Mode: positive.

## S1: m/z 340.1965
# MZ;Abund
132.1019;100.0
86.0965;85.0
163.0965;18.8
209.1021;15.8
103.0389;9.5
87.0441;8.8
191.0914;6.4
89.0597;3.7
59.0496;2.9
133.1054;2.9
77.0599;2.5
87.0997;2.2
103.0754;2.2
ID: Tentative composition C14H30NO8+. Elutes at 0.4 min.

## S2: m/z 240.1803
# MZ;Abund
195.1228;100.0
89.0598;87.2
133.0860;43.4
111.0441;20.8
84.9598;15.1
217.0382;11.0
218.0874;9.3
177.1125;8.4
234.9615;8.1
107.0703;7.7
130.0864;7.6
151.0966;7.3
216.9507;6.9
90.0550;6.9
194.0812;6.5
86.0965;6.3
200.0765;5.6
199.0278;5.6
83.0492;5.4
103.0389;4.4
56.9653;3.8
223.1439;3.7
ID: Neutral losses: C2H7N to 195.1228. Tentatively 3,6,9,12-Tetraoxatetradecan-1-ol, CCOCCOCCOCCOCCO (C10H22O5, [M+NH4]+). Class: Organooxygen compounds. Elutes at 0.4 min.
Possible structures for C10H22O5 [M+NH4]+ (probability): 69% 3,6,9,12-Tetraoxatetradecan-1-ol, CCOCCOCCOCCOCCO; 31% something else

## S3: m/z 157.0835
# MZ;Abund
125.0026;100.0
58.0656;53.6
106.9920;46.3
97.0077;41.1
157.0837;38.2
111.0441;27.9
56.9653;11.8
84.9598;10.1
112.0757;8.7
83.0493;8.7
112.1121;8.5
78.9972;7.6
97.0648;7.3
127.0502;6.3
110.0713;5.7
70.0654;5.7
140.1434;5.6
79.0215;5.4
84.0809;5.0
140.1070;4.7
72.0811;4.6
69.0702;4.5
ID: Tentative composition C6H14NaO3+. This scan alone may not settle the call. Some main peaks are unassigned, so the spectrum may be mixed. Elutes at 0.4 min.

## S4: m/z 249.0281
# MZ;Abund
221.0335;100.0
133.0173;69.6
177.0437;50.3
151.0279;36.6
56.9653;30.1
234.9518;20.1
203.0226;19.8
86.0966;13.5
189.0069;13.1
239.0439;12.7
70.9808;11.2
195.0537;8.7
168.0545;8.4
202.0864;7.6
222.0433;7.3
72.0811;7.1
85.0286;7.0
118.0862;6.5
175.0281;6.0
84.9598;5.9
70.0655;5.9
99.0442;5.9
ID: Likely calcium adduct ion: CaC7H13O7+. Elutes at 0.4 min.

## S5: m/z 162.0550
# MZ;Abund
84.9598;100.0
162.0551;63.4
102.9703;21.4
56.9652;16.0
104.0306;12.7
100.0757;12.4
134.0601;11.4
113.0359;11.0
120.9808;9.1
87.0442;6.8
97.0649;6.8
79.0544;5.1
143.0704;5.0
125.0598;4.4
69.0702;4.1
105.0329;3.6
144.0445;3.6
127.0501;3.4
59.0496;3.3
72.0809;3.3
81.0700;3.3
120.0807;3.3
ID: Neutral losses: CO to 134.0601. Likely formula C9H7NO2 ([M+H]+, ion C9H8NO2+). Some main peaks are unassigned, so the spectrum may be mixed. Elutes at 0.4 min.

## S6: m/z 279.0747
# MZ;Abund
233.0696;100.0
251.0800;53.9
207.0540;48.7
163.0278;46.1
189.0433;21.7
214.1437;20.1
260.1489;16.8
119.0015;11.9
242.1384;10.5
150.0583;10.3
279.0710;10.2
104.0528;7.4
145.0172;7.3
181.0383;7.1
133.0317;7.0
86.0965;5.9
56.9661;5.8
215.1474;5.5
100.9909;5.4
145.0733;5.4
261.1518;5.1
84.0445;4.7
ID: Neutral losses: CO to 251.0800, CH2O2 to 233.0696. Low-mass fragments fit 86.0965 C5H12N+. No confident formula. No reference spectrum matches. Elutes at 0.5 min.

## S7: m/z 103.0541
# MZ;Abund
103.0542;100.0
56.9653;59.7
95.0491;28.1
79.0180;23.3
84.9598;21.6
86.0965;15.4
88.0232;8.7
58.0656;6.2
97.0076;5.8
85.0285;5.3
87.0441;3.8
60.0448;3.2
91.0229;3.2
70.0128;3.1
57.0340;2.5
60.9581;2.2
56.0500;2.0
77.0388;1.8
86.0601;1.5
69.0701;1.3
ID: No confident formula. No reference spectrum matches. Elutes at 0.5 min.

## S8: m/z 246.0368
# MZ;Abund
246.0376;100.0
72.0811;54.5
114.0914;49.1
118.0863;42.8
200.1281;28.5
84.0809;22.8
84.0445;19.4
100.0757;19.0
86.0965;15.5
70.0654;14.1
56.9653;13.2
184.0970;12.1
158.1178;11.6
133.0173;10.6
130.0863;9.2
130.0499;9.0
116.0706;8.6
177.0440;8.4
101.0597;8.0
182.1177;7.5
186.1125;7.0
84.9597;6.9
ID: Composition C10H9NNaO5+; not identified further. Another ion of the same compound would help confirm this. Some main peaks are unassigned, so the spectrum may be mixed. Elutes at 0.5 min.

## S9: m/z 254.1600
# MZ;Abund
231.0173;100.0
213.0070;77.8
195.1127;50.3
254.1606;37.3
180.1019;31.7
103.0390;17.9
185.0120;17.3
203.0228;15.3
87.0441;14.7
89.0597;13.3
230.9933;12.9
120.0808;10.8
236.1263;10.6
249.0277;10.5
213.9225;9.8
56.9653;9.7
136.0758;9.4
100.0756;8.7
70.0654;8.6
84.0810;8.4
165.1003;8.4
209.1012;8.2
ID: Tentative composition C10H24NO6+. This scan alone may not settle the call. Elutes at 0.5 min.

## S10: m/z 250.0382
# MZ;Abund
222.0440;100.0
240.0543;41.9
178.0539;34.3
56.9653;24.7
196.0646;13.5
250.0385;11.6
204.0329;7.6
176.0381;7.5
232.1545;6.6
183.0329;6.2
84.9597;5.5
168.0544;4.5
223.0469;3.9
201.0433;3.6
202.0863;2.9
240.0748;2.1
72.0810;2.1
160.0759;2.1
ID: Likely calcium adduct ion: CaC10H12NO4+. Elutes at 0.5 min.

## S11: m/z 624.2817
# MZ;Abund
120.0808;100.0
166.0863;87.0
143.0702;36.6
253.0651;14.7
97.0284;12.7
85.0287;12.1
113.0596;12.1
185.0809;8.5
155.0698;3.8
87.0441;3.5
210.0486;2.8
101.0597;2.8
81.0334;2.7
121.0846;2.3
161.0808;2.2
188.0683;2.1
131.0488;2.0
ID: Low-mass fragments fit 143.0702 C7H11O3+, 120.0808 C8H10N+, 97.0284 C5H5O2+. Possible markers: 120.0808 (phenylalanine immonium). Ranked ion formulas (unconfirmed): C34H42NO10+ 0.16. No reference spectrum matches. Elutes at 0.5 min.

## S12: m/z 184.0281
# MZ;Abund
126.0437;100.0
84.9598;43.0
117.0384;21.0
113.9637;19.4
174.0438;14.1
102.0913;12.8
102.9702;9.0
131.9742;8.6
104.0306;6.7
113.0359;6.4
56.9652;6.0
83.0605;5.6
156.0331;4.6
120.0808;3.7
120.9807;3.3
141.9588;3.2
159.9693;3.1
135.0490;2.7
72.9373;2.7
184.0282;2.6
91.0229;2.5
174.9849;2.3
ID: Reads as inorganic or metal-containing ion. This scan alone may not settle the call. Elutes at 0.5 min.

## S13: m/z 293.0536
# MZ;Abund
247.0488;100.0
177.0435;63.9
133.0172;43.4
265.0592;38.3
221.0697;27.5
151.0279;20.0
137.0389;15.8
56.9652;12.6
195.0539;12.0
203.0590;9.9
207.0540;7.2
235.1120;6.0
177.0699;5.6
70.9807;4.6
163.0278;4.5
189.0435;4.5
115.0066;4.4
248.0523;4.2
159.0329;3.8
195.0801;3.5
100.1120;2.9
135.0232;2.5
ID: Likely calcium adduct ion: CaC9H17O8+. Elutes at 0.5 min.

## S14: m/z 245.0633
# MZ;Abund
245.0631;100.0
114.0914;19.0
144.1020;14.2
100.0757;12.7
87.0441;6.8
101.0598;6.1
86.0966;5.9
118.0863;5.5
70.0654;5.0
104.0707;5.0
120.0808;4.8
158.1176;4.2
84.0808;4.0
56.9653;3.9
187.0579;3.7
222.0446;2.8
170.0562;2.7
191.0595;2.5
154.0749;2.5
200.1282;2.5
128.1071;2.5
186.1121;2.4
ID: Tentative composition C9H10N4NaO3+. Another ion of the same compound would help confirm this. Elutes at 0.5 min.

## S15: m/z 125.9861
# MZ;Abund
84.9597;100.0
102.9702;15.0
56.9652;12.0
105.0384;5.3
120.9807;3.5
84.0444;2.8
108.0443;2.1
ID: Likely calcium adduct ion: CaC3H4NO2+. Elutes at 0.6 min.

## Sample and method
Organism: Homo sapiens
Instrument: Q Exactive
Study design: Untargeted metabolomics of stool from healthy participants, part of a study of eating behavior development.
Extract: ethanol-water (9:1)
Material: stool
Clinical group: healthy
Method: C18 RP-UHPLC, Q Exactive, positive mode
Data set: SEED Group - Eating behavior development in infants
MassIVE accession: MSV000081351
